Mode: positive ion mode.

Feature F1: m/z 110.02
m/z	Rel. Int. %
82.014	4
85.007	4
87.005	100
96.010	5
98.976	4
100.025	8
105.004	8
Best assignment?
Reads as magnesium adduct ion (MgC2H4N3O+). RT 0.4 min.

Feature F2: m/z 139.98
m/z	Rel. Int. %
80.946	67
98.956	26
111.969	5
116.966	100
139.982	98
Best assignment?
Likely inorganic or metal-containing ion. RT 0.4 min.

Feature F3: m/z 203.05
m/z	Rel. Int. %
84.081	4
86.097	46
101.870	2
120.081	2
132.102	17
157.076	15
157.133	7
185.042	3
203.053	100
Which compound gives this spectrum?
Low-mass fragments fit 157.076 C10H9N2+, 84.081 C5H10N+. RT 0.4 min.

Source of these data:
Acquired on: Q Exactive
Study design: Streptomyces albus J1074 was grown on ISP2 agar for 6 days and extracted with butanol and methanol. An uninoculated ISP2 agar extract serves as the medium blank for metabolite profiling.
Preparation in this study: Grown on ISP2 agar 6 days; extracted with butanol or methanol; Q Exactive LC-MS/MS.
Run details: time: 6 days; medium: ISP2 agar; run type: medium control; strain: J1074
Data set: Streptomyces albus J1074
MassIVE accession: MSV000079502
